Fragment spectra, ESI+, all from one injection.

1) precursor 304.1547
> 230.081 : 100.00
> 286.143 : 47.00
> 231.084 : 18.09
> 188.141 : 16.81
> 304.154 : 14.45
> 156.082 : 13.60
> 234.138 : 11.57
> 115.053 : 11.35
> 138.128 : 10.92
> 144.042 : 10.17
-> Ion formula probably C17H22NO4+. (p = 0.87). tR 199 s.
Peak assignments: m/z 304.154 C17H22NO4+ precursor; m/z 286.143 C17H20NO3+; m/z 230.081 C13H12NO3+; m/z 188.141 C13H18N+; m/z 138.128 C9H16N+; m/z 115.053 C9H7+
Chance of each structure for C17H21NO4 [M+H]+: Hydromorphinol, CN1CCC23c4c5ccc(O)c4OC2C(O)CCC3(O)C1C5 10%; CCc1cc2c(cc1=COCC(C)C)NC=C(C(=O)O)C=2O 4%; CCCCOC=C1C=c2[nH]cc(C(=O)O)c(=O)c2=CC1CC 4%; Cc1c(C=O)c2cc(C(C)(C)C)cc(C(=O)O)c2n1CCO 3%; none of these 79%

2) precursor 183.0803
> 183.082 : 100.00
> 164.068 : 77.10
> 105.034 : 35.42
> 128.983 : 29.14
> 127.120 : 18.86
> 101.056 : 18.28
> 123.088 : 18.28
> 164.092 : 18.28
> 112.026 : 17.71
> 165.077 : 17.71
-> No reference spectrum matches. No formula scored well. Precursor loses C6H6 to 105.034. tR 229 s.

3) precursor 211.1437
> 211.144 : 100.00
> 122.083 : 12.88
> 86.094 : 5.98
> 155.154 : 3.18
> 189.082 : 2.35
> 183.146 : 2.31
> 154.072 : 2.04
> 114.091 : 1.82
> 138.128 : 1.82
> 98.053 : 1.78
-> C11H19N2O2+; most likely C11H18N2O2 as [M+H]+. No structure assigned. tR 214 s.

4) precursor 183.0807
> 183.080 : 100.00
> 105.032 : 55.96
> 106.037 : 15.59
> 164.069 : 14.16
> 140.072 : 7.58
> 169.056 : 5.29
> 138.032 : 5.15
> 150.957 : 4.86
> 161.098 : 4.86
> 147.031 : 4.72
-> [M+H]+ of C13H10O; best candidate, uncertain: Benzophenone, O=C(c1ccccc1)c1ccccc1. (p = 0.61). tR 228 s.
Peak assignments: m/z 183.080 C13H11O+ precursor; m/z 105.032 C7H5O+
Chance of each structure for C13H10O [M+H]+: Benzophenone, O=C(c1ccccc1)c1ccccc1 61%; none of these 39%

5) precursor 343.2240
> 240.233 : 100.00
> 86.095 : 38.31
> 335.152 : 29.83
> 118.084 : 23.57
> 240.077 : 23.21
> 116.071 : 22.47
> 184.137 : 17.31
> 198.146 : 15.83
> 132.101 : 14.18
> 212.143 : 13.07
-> Ion formula probably C17H31N2O5+. A better scan would help confirm this. tR 210 s.

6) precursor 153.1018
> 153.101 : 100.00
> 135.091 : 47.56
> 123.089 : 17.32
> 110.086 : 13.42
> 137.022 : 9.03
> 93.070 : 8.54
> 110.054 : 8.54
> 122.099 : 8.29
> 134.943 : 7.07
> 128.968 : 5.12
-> C8H13N2O+; most likely C8H12N2O as [M+H]+. No structure assigned. tR 215 s.

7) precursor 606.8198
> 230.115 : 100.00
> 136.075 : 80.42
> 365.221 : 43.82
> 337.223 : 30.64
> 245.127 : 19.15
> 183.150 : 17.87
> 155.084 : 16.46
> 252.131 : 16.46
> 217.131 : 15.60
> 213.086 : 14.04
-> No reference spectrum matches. No formula scored well. By mass alone: 155.084 C12H11+, 136.075 C8H10NO+. Commonly read as 136.075 (tyrosine immonium), though other structures fit. tR 204 s.

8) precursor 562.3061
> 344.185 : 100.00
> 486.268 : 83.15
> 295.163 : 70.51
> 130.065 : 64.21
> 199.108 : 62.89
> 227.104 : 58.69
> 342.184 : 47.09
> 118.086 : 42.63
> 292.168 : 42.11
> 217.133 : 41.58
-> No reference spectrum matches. No formula scored well. By mass alone: 130.065 C9H8N+, 118.086 C5H12NO2+. Commonly read as 130.065 (indole methylene), though other structures fit. tR 211 s.

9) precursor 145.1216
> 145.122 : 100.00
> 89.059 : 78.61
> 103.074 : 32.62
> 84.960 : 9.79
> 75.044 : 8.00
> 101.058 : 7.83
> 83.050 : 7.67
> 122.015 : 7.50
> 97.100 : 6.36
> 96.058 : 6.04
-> C8H17O2+; most likely C8H16O2 as [M+H]+. No structure assigned. Class: Fatty Acyls. A better scan would help confirm this. (p = 0.92). tR 208 s.
Peak assignments: m/z 145.122 C8H17O2+ precursor; m/z 103.074 C5H11O2+; m/z 97.100 C7H13+; m/z 75.044 C3H7O2+
Chance of each structure for C8H16O2 [M+H]+: octanoate, CCCCCCCC(=O)O 41%; 6-Methylheptanoic acid, CC(C)CCCCC(=O)O 8%; Methyl heptanoate, CCCCCCC(=O)OC 5%; 2-Methylheptanoic acid, CCCCCC(C)C(=O)O 4%; 5-Methylheptanoic acid, CCC(C)CCCC(=O)O 4%; none of these 38%

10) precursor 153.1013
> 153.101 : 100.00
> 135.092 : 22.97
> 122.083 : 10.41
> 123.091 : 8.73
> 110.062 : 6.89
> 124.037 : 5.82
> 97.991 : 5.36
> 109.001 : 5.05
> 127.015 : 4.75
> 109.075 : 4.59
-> C8H13N2O+; most likely C8H12N2O as [M+H]+. No structure assigned. A better scan would help confirm this. (p = 0.92). tR 207 s.
Peak assignments: m/z 153.101 C8H13N2O+ precursor; m/z 135.092 C8H11N2+; m/z 123.091 C7H11N2+; m/z 122.083 C7H10N2+•; m/z 109.075 C6H9N2+
Chance of each structure for C8H12N2O [M+H]+: 2-(3,6-dimethylpyrazin-2-yl)ethanol, Cc1cnc(C)c(CCO)n1 18%; Cc1cnc(CCO)c(C)n1 (in silico) 5%; 2-(5,6-dimethylpyrazin-2-yl)ethanol, Cc1ncc(CCO)nc1C 3%; none of these 74%

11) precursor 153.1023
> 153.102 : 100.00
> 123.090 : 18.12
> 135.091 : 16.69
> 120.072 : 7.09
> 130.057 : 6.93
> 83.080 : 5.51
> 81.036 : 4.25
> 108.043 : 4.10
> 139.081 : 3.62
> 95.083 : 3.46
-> C8H13N2O+; most likely C8H12N2O as [M+H]+. No structure assigned. tR 210 s.

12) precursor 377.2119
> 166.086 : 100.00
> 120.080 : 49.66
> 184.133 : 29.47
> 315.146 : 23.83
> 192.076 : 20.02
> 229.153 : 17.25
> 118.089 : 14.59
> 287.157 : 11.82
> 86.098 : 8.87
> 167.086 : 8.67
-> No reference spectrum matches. No formula scored well. By mass alone: 166.086 C9H12NO2+, 120.080 C8H10N+. Commonly read as 120.080 (phenylalanine immonium), though other structures fit. tR 215 s.

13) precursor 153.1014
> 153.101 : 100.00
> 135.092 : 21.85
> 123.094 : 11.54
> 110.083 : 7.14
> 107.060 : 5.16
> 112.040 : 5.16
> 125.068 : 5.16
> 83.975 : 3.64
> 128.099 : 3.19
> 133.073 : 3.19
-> Ion formula C8H13N2O+; adduct and structure open. A better scan would help confirm this. (p = 0.92). tR 216 s.
Peak assignments: m/z 153.101 C8H13N2O+ precursor; m/z 135.092 C8H11N2+; m/z 107.060 C6H7N2+
Chance of each structure for C8H12N2O [M+H]+: 2-(3,6-dimethylpyrazin-2-yl)ethanol, Cc1cnc(C)c(CCO)n1 10%; Cc1cnc(CCO)c(C)n1 (in silico) 3%; none of these 87%

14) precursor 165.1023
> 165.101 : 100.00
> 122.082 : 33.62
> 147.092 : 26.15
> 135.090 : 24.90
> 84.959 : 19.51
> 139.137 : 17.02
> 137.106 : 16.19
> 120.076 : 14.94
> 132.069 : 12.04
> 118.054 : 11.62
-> C9H13N2O+; most likely C9H12N2O as [M+H]+. No structure assigned. tR 223 s.

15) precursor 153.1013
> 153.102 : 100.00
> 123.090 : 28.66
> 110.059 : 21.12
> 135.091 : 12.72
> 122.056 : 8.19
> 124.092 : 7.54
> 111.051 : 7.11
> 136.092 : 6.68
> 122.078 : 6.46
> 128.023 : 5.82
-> C8H13N2O+; most likely C8H12N2O as [M+H]+. No structure assigned. A better scan would help confirm this. (p = 0.88). tR 213 s.
Peak assignments: m/z 153.102 C8H13N2O+ precursor; m/z 135.091 C8H11N2+; m/z 123.090 C7H11N2+; m/z 110.059 C6H8NO+
Chance of each structure for C8H12N2O [M+H]+: 2-(3,6-dimethylpyrazin-2-yl)ethanol, Cc1cnc(C)c(CCO)n1 30%; 2-(5,6-dimethylpyrazin-2-yl)ethanol, Cc1ncc(CCO)nc1C 6%; Cc1cnc(CCO)c(C)n1 (in silico) 5%; none of these 59%

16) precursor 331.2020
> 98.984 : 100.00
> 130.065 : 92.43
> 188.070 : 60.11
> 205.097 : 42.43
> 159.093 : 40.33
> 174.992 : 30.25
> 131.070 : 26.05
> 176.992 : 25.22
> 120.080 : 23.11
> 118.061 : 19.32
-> Ion formula probably C19H27N2O3+. tR 223 s.

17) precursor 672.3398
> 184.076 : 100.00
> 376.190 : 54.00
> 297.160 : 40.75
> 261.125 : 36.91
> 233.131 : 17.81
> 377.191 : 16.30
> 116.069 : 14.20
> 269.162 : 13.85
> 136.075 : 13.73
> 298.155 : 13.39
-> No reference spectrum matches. No formula scored well. By mass alone: 136.075 C8H10NO+, 116.069 C5H10NO2+. tR 217 s.

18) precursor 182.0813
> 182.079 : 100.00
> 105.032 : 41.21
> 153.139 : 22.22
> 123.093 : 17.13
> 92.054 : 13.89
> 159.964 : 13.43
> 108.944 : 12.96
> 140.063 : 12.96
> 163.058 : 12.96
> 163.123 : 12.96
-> C9H12NO3+; most likely C9H11NO3 as [M+H]+. No structure assigned. tR 231 s.

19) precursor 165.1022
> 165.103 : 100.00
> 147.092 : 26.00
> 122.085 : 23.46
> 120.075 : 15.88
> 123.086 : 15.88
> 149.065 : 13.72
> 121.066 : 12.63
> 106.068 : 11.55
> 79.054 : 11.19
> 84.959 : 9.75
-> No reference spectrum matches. No formula scored well. Precursor loses H2O to 147.092. By mass alone: 79.054 C6H7+. tR 214 s.

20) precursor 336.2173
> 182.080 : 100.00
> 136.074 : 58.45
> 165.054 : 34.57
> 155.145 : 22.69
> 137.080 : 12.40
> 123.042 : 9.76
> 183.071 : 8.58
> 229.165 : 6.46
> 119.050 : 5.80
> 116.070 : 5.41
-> [M+H]+ of C19H29NO4, probably C10:0 N-Acyl Tyrosine, CCCCCCCCCC(=O)NC(Cc1ccc(O)cc1)C(=O)O. (p = 0.72). tR 226 s.
Peak assignments: m/z 182.080 C9H12NO3+ (*NC(Cc1ccc(O)cc1)C(=O)O); m/z 165.054 C9H9O3+ (*C(Cc1ccc(O)cc1)C(=O)O); m/z 136.074 C8H10NO+ tyrosine immonium; m/z 119.050 C8H7O+; m/z 116.070 C5H10NO2+
Chance of each structure for C19H29NO4 [M+H]+: C10:0 N-Acyl Tyrosine, CCCCCCCCCC(=O)NC(Cc1ccc(O)cc1)C(=O)O 72%; none of these 28%

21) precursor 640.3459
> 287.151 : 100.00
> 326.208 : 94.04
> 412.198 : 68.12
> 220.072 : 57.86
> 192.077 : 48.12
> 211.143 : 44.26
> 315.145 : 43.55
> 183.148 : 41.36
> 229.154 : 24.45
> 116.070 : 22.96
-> C32H46N7O7+; most likely C32H45N7O7 as [M+H]+. No structure assigned. (p = 0.79). tR 199 s.
Peak assignments: m/z 315.145 C16H19N4O3+; m/z 287.151 C17H21NO3+•; m/z 229.154 C11H21N2O3+; m/z 220.072 C12H12O4+•; m/z 211.143 C11H19N2O2+; m/z 192.077 C11H12O3+•; m/z 183.148 C10H19N2O+; m/z 116.070 C5H10NO2+

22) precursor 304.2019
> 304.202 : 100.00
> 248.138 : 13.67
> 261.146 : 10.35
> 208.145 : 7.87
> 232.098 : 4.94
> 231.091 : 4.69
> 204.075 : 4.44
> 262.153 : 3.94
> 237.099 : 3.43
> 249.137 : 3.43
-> C17H26N3O2+; most likely C17H25N3O2 as [M+H]+. No structure assigned. tR 209 s.

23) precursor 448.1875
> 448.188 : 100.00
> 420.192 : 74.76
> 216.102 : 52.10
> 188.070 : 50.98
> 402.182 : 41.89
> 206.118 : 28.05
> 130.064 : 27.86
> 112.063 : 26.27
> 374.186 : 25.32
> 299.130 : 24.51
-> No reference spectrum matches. No formula scored well. Precursor loses CO to 420.192, CH2O2 to 402.182, C2H2O3 to 374.186. By mass alone: 130.064 C9H8N+. Commonly read as 130.064 (indole methylene), though other structures fit. tR 201 s.

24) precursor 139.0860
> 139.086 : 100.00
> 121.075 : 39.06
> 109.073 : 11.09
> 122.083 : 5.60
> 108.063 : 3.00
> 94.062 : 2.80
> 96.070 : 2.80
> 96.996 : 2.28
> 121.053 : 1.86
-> C7H11N2O+; most likely C7H10N2O as [M+H]+. No structure assigned. A better scan would help confirm this. (p = 0.80). tR 207 s.
Peak assignments: m/z 139.086 C7H11N2O+ precursor; m/z 122.083 C7H10N2+•; m/z 121.075 C7H9N2+

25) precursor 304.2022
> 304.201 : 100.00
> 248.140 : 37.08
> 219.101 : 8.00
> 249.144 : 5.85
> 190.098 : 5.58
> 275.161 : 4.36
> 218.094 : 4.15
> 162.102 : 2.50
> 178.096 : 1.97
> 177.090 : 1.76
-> Ion formula probably C17H26N3O2+. A better scan would help confirm this. tR 211 s.

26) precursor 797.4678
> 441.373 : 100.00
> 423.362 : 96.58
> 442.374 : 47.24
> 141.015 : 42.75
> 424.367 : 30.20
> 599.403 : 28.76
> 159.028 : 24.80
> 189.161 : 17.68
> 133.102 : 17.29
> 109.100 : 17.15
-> Ion formula probably C42H69O14+. A better scan would help confirm this. tR 220 s.

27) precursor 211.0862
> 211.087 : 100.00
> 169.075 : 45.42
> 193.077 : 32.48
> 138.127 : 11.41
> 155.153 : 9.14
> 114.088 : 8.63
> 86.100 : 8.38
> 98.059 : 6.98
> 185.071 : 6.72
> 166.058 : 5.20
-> Ion formula C13H11N2O+; adduct and structure open. A better scan would help confirm this. tR 200 s.

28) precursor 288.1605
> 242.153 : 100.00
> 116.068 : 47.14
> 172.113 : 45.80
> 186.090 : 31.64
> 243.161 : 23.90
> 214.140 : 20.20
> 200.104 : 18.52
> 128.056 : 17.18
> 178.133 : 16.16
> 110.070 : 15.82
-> Ion formula probably C17H22NO3+. tR 214 s.

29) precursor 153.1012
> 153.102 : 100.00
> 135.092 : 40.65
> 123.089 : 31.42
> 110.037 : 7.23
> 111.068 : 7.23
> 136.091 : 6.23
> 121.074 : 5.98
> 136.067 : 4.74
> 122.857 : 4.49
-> Ion formula probably C8H13N2O+. A better scan would help confirm this. tR 214 s.

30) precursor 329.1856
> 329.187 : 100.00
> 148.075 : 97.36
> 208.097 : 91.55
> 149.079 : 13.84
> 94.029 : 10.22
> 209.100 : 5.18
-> C19H25N2O3+; most likely C19H24N2O3 as [M+H]+. No structure assigned. A better scan would help confirm this. (p = 0.78). tR 211 s.
Peak assignments: m/z 329.187 C19H25N2O3+ precursor; m/z 148.075 C9H10NO+; m/z 94.029 C5H4NO+

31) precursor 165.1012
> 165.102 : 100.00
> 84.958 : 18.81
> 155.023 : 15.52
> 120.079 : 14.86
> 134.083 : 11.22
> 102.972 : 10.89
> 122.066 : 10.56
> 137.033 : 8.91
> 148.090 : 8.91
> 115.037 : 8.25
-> Ion formula probably C9H13N2O+. A better scan would help confirm this. tR 217 s.

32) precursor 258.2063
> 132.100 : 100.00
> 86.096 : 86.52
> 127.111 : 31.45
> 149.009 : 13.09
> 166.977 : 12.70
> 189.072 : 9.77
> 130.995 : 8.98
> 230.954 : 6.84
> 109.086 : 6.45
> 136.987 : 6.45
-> Ion formula C14H28NO3+; adduct and structure open. A better scan would help confirm this. Some main peaks are unassigned, so the spectrum may be mixed. tR 223 s.

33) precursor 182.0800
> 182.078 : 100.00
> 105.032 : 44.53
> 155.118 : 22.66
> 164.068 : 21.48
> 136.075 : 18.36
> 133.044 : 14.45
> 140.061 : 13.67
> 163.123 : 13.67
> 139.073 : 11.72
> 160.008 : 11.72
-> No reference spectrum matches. No formula scored well. Precursor loses H2O to 164.068, HNCO to 139.073, CH2O2 to 136.075. tR 227 s.

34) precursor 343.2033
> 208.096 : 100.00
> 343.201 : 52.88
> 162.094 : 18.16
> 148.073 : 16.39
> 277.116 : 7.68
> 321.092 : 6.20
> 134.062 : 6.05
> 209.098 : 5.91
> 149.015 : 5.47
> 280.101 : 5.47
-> C20H27N2O3+; most likely C20H26N2O3 as [M+H]+. No structure assigned. A better scan would help confirm this. (p = 0.74). tR 222 s.
Peak assignments: m/z 343.201 C20H27N2O3+ precursor; m/z 208.096 C11H14NO3+

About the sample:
Organism or sample type: Escherichia coli
MS platform: maXis 4G
Study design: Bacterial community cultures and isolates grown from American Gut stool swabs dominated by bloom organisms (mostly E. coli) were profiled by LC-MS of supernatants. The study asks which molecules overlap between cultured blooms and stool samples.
Extract: solid-phase extraction, methanol eluate
Material: culture supernatant
Medium: tryptic soy broth
Dataset: AMG Bloom Attack
Accession: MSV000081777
